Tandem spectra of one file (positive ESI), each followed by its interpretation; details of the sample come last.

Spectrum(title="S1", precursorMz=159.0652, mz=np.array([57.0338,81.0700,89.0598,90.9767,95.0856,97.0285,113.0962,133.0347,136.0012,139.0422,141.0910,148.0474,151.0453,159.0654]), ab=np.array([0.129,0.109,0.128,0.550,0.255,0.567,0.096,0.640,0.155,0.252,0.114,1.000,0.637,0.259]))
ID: Likely formula C7H10O4 ([M+H]+, ion C7H11O4+). Much of the strong signal is not assigned to this ion. Retention time: 144 s.

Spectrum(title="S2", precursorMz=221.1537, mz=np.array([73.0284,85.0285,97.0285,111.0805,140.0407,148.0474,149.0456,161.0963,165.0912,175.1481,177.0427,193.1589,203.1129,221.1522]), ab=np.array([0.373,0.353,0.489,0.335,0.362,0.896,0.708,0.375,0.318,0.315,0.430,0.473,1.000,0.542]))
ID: Likely formula C14H20O2 ([M+H]+, ion C14H21O2+). Retention time: 142 s.

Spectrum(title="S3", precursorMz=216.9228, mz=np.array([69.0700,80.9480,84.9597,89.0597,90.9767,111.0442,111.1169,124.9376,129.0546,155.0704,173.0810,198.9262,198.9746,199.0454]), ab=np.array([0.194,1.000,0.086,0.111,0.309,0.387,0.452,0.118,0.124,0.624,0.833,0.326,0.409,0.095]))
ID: Formula: undetermined. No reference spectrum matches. Retention time: 142 s.

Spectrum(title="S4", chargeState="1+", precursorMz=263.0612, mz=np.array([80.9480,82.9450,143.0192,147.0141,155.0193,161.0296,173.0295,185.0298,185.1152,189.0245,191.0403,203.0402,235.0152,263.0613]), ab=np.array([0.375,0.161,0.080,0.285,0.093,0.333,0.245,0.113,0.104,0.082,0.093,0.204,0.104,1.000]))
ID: Neutral losses: C2H4O2 to 203.0402. Formula: undetermined. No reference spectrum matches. Retention time: 144 s.

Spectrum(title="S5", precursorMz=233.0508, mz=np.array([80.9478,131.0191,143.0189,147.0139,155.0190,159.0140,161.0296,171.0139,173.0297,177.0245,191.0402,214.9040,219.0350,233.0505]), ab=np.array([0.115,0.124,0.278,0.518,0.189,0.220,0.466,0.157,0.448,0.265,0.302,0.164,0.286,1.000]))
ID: Neutral losses: C2H2O to 191.0402, C2H4O2 to 173.0297. Candidate ion formulas, none certain: C8H14N2O2PS+, score 0.12. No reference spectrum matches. Retention time: 143 s.

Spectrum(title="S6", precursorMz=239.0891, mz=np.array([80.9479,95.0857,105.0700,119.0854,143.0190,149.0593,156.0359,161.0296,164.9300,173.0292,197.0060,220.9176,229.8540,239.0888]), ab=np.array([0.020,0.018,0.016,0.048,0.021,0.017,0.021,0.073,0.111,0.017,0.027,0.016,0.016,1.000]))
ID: Tentative composition C10H16NaO5+. This ion alone may not settle the call. Retention time: 141 s.

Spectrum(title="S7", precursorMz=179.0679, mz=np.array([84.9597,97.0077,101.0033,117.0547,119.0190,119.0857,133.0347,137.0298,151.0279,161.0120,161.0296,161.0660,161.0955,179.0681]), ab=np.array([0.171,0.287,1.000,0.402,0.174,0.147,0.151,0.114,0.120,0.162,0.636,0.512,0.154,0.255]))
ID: Low-mass fragments fit 117.0547 C5H9O3+. Formula: undetermined. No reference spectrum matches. Retention time: 141 s.

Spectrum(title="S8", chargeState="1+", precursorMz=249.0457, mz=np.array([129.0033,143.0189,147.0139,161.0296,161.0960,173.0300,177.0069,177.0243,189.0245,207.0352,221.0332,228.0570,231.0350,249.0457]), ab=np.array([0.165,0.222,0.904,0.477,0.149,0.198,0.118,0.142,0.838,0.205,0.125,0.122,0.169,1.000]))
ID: Neutral losses: H2O to 231.0350, C2H2O to 207.0352, C2H4O2 to 189.0245. Candidate ion formulas, none certain: C9H14ClN2O2S+, score 0.31; C8H14N2O3PS+, score 0.15. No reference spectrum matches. Retention time: 143 s.

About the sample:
Source given for the study: environmental samples
Sample: extract: PPL solid-phase extraction; material: algae extract 45% in marine DOM; method: laboratory 24
Title: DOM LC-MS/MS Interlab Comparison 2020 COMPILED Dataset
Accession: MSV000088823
